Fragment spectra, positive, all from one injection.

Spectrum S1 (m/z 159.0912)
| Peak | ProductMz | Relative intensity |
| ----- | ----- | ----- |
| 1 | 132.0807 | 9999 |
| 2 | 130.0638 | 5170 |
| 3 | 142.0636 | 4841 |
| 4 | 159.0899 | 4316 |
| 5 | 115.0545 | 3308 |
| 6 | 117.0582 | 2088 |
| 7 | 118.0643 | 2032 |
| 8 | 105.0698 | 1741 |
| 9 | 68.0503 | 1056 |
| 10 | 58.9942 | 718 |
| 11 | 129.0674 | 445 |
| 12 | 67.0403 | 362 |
Likely formula C10H10N2 ([M+H]+, ion C10H11N2+). Retention 1204 s.
Annotated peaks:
- m/z 68.0503 C4H6N+
- m/z 105.0698 C8H9+
- m/z 115.0545 C9H7+
- m/z 117.0582 C8H7N+•
- m/z 118.0643 C8H8N+
- m/z 132.0807 C9H10N+
- m/z 159.0899 precursor
Chance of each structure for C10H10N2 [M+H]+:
- 0.15 1,2,3,4-tetrahydropyrrolo[2,3-b]indole, c1ccc2c3c([nH]c2c1)NCC3
- 0.85 other

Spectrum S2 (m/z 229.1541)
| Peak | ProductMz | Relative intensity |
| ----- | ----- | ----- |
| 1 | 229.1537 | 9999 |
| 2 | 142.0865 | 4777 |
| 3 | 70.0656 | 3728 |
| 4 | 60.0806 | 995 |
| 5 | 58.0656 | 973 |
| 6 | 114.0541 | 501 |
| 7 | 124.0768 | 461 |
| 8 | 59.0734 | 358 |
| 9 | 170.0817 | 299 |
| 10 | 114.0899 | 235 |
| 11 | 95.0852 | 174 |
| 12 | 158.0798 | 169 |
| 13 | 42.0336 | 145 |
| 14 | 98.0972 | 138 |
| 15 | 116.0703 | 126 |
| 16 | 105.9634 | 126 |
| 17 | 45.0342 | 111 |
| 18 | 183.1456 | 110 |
Tentatively Tmap, CC(C(=O)N1CCCC1C(=O)[O-])[N+](C)(C)C (C11H21N2O3, [M]+). Retention 1215 s.
Annotated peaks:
- m/z 58.0656 C3H8N+
- m/z 60.0806 C3H10N+
- m/z 70.0656 C4H8N+
- m/z 114.0541 C5H8NO2+
- m/z 124.0768 C7H10NO+
- m/z 142.0865 C7H12NO2+
- m/z 170.0817 C8H12NO3+
- m/z 229.1537 precursor
Chance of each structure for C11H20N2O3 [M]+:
- 0.70 Tmap, CC(C(=O)N1CCCC1C(=O)[O-])[N+](C)(C)C
- 0.30 other

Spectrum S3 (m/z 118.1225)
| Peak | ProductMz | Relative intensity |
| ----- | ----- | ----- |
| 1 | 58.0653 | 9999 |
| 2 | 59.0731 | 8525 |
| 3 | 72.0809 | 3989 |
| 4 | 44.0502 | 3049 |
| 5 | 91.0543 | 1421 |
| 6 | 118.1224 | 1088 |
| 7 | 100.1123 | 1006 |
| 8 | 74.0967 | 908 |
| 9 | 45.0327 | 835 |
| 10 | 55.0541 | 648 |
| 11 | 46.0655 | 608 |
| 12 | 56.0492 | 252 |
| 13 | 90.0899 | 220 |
[M+H]+ of C6H15NO, probably N,N-Diethylethanolamine, CCN(CC)CCO. Class: Organonitrogen compounds. Retention 1218 s.
Annotated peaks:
- m/z 44.0502 C2H6N+
- m/z 45.0327 C2H5O+
- m/z 46.0655 C2H8N+
- m/z 55.0541 C4H7+
- m/z 58.0653 C3H8N+
- m/z 72.0809 C4H10N+
- m/z 74.0967 C4H12N+
- m/z 100.1123 C6H14N+
- m/z 118.1224 precursor
Chance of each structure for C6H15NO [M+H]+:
- 0.80 N,N-Diethylethanolamine, CCN(CC)CCO
- 0.20 other

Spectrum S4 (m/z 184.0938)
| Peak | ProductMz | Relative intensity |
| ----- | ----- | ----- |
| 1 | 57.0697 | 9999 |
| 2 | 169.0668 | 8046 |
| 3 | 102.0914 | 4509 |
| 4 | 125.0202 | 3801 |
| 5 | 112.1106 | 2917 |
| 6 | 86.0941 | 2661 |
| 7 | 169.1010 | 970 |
Likely formula C7H15NO3 ([M+Na]+, ion C7H15NNaO3+). This scan alone may not settle the call. Retention 1226 s.
Annotated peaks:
- m/z 57.0697 C4H9+
- m/z 102.0914 C5H12NO+
- m/z 125.0202 C4H6NaO3+

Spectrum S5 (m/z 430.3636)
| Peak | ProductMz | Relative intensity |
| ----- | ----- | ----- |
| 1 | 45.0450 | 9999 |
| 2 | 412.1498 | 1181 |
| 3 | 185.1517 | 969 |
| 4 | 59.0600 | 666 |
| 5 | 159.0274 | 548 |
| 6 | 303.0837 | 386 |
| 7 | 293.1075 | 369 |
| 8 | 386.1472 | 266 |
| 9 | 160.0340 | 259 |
Ranked ion formulas (unconfirmed): C23H48N3O4+ (56% of fragment height). By mass alone: 59.0600 C2H7N2+. Retention 1231 s.

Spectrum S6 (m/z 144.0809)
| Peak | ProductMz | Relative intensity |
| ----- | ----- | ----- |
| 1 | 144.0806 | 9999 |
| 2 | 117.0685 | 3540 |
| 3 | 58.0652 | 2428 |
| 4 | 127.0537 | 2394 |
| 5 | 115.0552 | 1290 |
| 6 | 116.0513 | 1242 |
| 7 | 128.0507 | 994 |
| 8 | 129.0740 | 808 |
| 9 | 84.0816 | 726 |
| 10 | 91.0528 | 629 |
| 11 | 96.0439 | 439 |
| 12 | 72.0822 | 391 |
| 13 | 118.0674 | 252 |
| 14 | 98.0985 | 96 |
Composition C10H10N+; not identified further. This scan alone may not settle the call. Retention 1235 s.

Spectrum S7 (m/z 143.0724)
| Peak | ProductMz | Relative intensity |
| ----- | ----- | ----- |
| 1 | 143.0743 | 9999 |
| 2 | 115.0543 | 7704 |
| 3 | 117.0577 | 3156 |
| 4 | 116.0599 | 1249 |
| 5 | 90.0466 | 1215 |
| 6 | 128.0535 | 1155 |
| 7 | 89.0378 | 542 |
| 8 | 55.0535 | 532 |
By mass alone: 115.0543 C9H7+. Retention 1240 s.

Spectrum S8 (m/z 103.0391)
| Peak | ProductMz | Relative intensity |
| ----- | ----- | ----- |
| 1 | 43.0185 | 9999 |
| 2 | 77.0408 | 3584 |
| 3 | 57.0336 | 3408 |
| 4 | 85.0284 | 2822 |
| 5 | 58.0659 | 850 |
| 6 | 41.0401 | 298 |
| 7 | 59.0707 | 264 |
Tentatively Acetoacetic acid, CC(=O)CC(=O)O (C4H6O3, [M+H]+). Retention 1243 s.
Annotated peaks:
- m/z 43.0185 C2H3O+
- m/z 57.0336 C3H5O+
- m/z 85.0284 C4H5O2+
Chance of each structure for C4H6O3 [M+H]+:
- 0.60 Acetoacetic acid, CC(=O)CC(=O)O
- 0.40 other

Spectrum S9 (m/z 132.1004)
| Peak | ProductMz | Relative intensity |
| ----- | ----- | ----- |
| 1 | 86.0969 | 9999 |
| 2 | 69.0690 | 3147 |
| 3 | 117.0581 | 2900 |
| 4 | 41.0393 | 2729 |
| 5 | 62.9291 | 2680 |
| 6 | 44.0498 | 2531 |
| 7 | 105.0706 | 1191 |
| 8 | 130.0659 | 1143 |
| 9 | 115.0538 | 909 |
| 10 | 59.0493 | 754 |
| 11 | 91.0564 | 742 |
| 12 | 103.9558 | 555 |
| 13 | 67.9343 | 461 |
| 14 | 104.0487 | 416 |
By mass alone: 86.0969 C5H12N+, 69.0690 C5H9+, 59.0493 C3H7O+, 44.0498 C2H6N+. Retention 1247 s.

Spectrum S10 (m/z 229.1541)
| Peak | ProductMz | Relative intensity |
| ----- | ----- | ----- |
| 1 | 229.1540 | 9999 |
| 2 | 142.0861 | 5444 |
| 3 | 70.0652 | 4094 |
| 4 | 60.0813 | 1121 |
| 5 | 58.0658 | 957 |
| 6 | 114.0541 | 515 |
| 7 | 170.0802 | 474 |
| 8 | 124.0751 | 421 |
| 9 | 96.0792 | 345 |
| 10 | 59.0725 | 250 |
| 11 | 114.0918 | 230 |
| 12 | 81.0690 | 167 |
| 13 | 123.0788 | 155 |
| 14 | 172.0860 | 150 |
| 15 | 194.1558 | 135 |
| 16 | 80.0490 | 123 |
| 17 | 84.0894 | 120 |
Tentatively Tmap, CC(C(=O)N1CCCC1C(=O)[O-])[N+](C)(C)C (C11H21N2O3, [M]+). Class: Carboxylic acids and derivatives. Retention 1250 s.
Annotated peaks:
- m/z 58.0658 C3H8N+
- m/z 60.0813 C3H10N+
- m/z 70.0652 C4H8N+
- m/z 114.0541 C5H8NO2+
- m/z 114.0918 C6H12NO+
- m/z 124.0751 C7H10NO+
- m/z 142.0861 C7H12NO2+
- m/z 170.0802 C8H12NO3+
- m/z 229.1540 precursor
Chance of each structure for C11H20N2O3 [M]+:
- 0.70 Tmap, CC(C(=O)N1CCCC1C(=O)[O-])[N+](C)(C)C
- 0.30 other

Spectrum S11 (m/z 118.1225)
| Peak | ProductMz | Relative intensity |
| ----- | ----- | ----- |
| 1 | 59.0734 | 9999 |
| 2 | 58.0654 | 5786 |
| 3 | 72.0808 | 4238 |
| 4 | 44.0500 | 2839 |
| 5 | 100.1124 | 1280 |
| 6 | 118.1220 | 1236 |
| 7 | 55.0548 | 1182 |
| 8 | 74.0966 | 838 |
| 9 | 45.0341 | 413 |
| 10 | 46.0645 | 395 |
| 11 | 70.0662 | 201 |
[M+H]+ of C6H15NO, probably N,N-Diethylethanolamine, CCN(CC)CCO. Retention 1254 s.
Annotated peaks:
- m/z 44.0500 C2H6N+
- m/z 45.0341 C2H5O+
- m/z 55.0548 C4H7+
- m/z 58.0654 C3H8N+
- m/z 72.0808 C4H10N+
- m/z 74.0966 C4H12N+
- m/z 100.1124 C6H14N+
- m/z 118.1220 precursor
Chance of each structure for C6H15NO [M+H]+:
- 0.80 N,N-Diethylethanolamine, CCN(CC)CCO
- 0.20 other

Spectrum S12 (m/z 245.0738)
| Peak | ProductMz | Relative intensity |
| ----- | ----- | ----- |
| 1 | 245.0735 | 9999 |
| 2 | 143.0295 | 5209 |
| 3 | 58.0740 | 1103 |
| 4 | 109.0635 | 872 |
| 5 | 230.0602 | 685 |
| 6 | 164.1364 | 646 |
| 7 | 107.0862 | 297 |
Best ion formula, uncertain: C7H14N2NaO6+. This scan alone may not settle the call. Retention 1258 s.
Annotated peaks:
- m/z 109.0635 C5H10NaO+
- m/z 245.0735 precursor
Chance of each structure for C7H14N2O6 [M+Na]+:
- 0.27 Antibiotic SF 1933, NC(=O)NC(C=O)C(O)C(O)C(O)CO
- 0.73 other

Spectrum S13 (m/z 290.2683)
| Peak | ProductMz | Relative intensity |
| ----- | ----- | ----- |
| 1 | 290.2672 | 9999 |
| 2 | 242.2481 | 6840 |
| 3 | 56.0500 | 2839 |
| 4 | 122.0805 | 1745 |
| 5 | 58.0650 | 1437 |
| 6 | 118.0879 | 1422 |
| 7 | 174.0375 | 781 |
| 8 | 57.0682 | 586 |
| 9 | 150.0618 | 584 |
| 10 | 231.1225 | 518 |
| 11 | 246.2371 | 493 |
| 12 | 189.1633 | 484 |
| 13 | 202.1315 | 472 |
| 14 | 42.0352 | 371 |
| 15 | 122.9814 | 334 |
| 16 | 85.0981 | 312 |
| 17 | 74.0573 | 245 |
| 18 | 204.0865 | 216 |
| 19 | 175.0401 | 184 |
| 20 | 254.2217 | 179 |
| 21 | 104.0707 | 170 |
Tentatively N,N-bis(2-hydroxyethyl)dodecan-1-amine oxide, CCCCCCCCCCCC[N+]([O-])(CCO)CCO or a related isomer (C16H35NO3, [M+H]+). Class: Organonitrogen compounds. This scan alone may not settle the call. Retention 1270 s.
Annotated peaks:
- m/z 56.0500 C3H6N+
- m/z 58.0650 C3H8N+
- m/z 122.0805 C4H12NO3+
- m/z 242.2481 C15H32NO+
- m/z 290.2672 precursor
Chance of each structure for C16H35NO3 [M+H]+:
- 0.62 N,N-bis(2-hydroxyethyl)dodecan-1-amine oxide, CCCCCCCCCCCC[N+]([O-])(CCO)CCO
- 0.38 other

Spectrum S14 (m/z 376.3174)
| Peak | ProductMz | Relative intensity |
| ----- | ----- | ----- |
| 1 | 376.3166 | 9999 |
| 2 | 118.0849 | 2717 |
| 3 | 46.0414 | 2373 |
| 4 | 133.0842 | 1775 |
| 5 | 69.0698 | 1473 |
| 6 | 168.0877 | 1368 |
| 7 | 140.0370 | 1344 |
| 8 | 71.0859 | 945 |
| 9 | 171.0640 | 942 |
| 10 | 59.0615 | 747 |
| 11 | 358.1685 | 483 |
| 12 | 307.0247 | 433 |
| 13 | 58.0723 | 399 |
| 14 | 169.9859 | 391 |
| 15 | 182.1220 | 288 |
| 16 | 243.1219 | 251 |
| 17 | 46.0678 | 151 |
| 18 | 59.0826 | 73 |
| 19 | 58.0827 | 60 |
By mass alone: 71.0859 C5H11+, 69.0698 C5H9+, 59.0615 C2H7N2+. Retention 1274 s.

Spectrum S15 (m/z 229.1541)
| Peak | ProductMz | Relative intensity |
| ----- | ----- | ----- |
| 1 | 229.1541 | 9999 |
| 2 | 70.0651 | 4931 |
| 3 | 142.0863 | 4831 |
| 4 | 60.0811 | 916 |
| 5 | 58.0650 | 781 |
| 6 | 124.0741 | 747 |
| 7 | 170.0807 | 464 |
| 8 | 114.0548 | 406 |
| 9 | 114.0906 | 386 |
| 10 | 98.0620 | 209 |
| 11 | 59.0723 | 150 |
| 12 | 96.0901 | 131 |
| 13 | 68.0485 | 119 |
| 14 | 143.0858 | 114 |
[M]+ of C11H21N2O3, probably Tmap, CC(C(=O)N1CCCC1C(=O)[O-])[N+](C)(C)C. Retention 1281 s.
Annotated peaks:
- m/z 58.0650 C3H8N+
- m/z 60.0811 C3H10N+ protonated trimethylamine
- m/z 70.0651 C4H8N+ pyrrolinium (proline/pyrrolidine immonium)
- m/z 114.0548 C5H8NO2+
- m/z 114.0906 C6H12NO+
- m/z 142.0863 C7H12NO2+
- m/z 170.0807 C8H12NO3+
- m/z 229.1541 precursor
Chance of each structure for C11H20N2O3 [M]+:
- 0.70 Tmap, CC(C(=O)N1CCCC1C(=O)[O-])[N+](C)(C)C
- 0.30 other

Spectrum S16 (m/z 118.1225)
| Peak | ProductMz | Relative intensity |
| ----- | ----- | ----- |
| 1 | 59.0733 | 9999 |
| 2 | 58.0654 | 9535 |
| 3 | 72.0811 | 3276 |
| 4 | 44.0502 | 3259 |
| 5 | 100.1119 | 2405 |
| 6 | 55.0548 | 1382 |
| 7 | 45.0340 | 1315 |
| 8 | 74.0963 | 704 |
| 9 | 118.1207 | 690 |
[M+H]+ of C6H15NO, probably N,N-Diethylethanolamine, CCN(CC)CCO. Class: Organonitrogen compounds. Retention 1287 s.
Annotated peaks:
- m/z 44.0502 C2H6N+
- m/z 45.0340 C2H5O+
- m/z 55.0548 C4H7+
- m/z 58.0654 C3H8N+
- m/z 72.0811 C4H10N+
- m/z 74.0963 C4H12N+
- m/z 100.1119 C6H14N+
Chance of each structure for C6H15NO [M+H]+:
- 0.80 N,N-Diethylethanolamine, CCN(CC)CCO
- 0.20 other

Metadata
Sample origin: Homo sapiens
Mass spectrometer: 6545 Q-TOF LC/MS
Dose: 20 uL injection
Dataset: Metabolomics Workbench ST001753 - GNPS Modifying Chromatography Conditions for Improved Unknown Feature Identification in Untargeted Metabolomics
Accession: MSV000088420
